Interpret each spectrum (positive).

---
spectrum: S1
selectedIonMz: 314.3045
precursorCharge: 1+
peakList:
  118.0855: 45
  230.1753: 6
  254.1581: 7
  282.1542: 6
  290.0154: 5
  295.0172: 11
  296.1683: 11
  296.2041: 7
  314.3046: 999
Best ion formula, uncertain: C19H40NO2+. Eluted at 9.1 min.

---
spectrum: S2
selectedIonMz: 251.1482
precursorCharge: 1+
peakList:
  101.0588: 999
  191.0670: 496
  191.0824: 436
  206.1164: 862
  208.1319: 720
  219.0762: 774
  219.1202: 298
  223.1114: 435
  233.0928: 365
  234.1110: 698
Precursor loses CH4O to 219.1202. Small ions: 101.0588 C5H9O2+. Eluted at 3.6 min.

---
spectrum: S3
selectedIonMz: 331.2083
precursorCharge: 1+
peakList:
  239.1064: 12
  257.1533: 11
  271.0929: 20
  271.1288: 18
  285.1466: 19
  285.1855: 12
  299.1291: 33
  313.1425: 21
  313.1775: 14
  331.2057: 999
Probably not a sample metabolite as such: calcium adduct ion, CaC15H35N2OS+. Eluted at 5.9 min.

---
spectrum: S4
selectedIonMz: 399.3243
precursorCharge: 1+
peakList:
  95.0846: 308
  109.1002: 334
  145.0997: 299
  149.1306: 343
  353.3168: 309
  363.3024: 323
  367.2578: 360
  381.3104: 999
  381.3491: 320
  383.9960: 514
Ion formula C27H43O2+; adduct and structure open. Eluted at 11.1 min.

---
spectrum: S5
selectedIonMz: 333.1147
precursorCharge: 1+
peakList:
  187.0933: 7  # C7H16NaO4+ (loss of C5H6O5)
  259.0778: 7  # C9H16NaO7+ (loss of C3H6O2)
  275.1089: 87  # C10H20NaO7+ (loss of C2H2O2)
  276.1120: 9
  333.1150: 999  # C12H22NaO9+ precursor
Best ion formula, uncertain: C12H22NaO9+. Eluted at 2.7 min.

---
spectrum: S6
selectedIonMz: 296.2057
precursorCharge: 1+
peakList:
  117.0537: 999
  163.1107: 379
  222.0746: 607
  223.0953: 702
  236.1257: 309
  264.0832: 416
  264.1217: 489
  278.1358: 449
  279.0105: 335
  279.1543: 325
Not annotated. Eluted at 4.3 min.

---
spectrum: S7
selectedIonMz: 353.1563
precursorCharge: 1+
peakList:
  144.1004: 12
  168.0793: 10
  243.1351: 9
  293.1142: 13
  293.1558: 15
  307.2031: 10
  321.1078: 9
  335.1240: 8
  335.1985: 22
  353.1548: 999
Best ion formula, uncertain: C16H26NaO7+. Another ion of the same compound would help confirm this. Eluted at 7.6 min.

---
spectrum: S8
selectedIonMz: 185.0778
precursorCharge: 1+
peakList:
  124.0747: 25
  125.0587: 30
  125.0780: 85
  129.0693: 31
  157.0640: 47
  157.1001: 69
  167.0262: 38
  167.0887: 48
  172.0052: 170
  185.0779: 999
No annotation. Eluted at 3.4 min.

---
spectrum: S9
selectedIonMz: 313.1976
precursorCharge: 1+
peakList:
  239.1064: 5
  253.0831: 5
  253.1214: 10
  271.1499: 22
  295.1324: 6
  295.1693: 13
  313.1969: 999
Ion formula C15H30NaO5+; adduct and structure open. Another ion of the same compound would help confirm this. Eluted at 6.7 min.

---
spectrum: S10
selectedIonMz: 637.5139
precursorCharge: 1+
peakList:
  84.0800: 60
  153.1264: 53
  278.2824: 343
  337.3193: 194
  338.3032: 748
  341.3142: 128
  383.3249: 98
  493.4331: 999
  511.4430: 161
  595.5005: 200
Precursor loses C2H2O to 595.5005. Small ions: 153.1264 C10H17O+, 84.0800 C5H10N+. Candidate ion formulas, none certain: C37H69N2O6+, score 0.39. Eluted at 11.6 min.

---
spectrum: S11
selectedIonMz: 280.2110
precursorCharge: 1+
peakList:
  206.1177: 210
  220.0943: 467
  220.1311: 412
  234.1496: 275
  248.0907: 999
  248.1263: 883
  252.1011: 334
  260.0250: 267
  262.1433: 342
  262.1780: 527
No confident match or formula. Eluted at 6.3 min.

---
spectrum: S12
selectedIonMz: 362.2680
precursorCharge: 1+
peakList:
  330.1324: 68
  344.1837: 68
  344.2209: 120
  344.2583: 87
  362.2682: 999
Ion formula C22H36NO3+; adduct and structure open. This scan alone may not settle the call. Eluted at 5.6 min.

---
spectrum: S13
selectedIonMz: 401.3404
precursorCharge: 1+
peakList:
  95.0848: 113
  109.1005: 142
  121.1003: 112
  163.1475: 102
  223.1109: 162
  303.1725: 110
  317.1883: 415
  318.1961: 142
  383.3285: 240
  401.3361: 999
Precursor loses H2O to 383.3285. Small ions: 163.1475 C12H19+, 121.1003 C9H13+, 109.1005 C8H13+, 95.0848 C7H11+. Eluted at 11.4 min.

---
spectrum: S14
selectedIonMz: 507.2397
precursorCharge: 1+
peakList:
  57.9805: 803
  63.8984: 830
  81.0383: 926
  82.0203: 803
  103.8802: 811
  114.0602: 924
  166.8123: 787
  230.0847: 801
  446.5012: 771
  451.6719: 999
Ion formula C21H40NaO12+; adduct and structure open. Another ion of the same compound would help confirm this. Eluted at 5.2 min.

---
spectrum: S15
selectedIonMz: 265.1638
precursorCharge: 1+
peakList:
  87.0433: 182  # C4H7O2+ (loss of C8H18O4)
  89.0590: 201  # C4H9O2+ (loss of C8H16O4)
  103.0382: 999  # C4H7O3+ (loss of C8H18O3)
  103.0745: 139  # C5H11O2+ (loss of C7H14O4)
  163.0973: 203
  205.0884: 205
  205.1248: 157
  237.0908: 133
  247.1371: 136
  265.1656: 739  # C12H25O6+ precursor
Best ion formula, uncertain: C12H25O6+. This scan alone may not settle the call. Eluted at 5.2 min.
Candidates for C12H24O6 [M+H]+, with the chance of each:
  18-Crown-6, C1COCCOCCOCCOCCOCCO1: 0.12
  other: 0.88

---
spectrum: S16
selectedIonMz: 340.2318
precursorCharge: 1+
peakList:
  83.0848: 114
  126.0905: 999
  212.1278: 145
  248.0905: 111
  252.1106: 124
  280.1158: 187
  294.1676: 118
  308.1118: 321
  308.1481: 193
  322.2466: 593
Small ions: 126.0905 C7H12NO+, 83.0848 C6H11+. Eluted at 4.6 min.

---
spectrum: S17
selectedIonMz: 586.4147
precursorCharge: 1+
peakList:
  73.0642: 417  # C4H9O+
  117.0540: 64  # C5H9O3+
  117.0905: 31
  128.0699: 41
  131.0695: 227  # C6H11O3+
  145.0850: 999  # C7H13O3+
  554.3815: 78
  575.9901: 33
Ion C28H60NO11+, likely [M+NH4]+ of C28H56O11; structure open. Eluted at 8.8 min.

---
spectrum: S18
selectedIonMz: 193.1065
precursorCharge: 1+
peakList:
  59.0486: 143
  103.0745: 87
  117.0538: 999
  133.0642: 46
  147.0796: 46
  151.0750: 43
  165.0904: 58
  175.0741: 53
Candidate ion formulas, none certain: C8H17O5+, score 0.85. Top candidate: [M+H]+ of C8H16O5. Assuming C8H17O5+: assigned ions: 117.0538 C5H9O3+, 103.0745 C5H11O2+, 59.0486 C3H7O+. Eluted at 3.1 min.

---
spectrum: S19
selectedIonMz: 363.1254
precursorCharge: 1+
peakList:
  217.1034: 202  # C8H18NaO5+ (loss of C5H6O5)
  289.0876: 46  # C10H18NaO8+ (loss of C3H6O2)
  305.1176: 23
  317.1118: 23
  319.1685: 17
  331.1292: 17
  335.1226: 16
  345.1112: 59
  345.1381: 62
  363.1229: 999  # C13H24NaO10+ precursor
Ion formula C13H24NaO10+; adduct and structure open. This scan alone may not settle the call. Eluted at 2.4 min.
Candidates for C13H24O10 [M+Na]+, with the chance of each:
  OCC1OC(CC2OC(CO)C(O)C(O)C2O)C(O)C(O)C1O: 0.22
  COC1OC(C)C(OC2OC(CO)C(O)C(O)C2O)C(O)C1O: 0.06
  other: 0.72

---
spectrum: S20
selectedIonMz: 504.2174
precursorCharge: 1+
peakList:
  87.0434: 212  # C4H7O2+
  89.0590: 451  # C4H9O2+
  103.0382: 516  # C4H7O3+
  117.0538: 999  # C5H9O3+
  133.0851: 405  # C6H13O3+
  138.0540: 155  # C7H8NO2+
  159.0643: 387  # C7H11O4+
  161.0799: 125  # C7H13O4+
  176.0905: 179  # C7H14NO4+
  504.2231: 203
Best ion formula, uncertain: C21H34N3O11+. The call may need more than this one scan. Eluted at 3.8 min.

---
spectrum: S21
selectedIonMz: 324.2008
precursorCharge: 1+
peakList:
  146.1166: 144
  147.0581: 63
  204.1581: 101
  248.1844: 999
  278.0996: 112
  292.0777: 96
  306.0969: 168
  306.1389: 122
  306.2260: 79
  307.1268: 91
Small ions: 146.1166 C7H16NO2+. Candidate ion formulas, none certain: C14H30NO7+, score 0.14. Eluted at 2.0 min.

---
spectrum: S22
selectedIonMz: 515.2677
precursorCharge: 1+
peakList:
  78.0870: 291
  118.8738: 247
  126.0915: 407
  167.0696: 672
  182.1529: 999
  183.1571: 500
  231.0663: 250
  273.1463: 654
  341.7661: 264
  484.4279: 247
Best ion formula, uncertain: C22H43O13+. This scan alone may not settle the call. Eluted at 5.1 min.

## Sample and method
Source given for the study: environmental samples
Acquired on: LTQ Orbitrap Elite
Study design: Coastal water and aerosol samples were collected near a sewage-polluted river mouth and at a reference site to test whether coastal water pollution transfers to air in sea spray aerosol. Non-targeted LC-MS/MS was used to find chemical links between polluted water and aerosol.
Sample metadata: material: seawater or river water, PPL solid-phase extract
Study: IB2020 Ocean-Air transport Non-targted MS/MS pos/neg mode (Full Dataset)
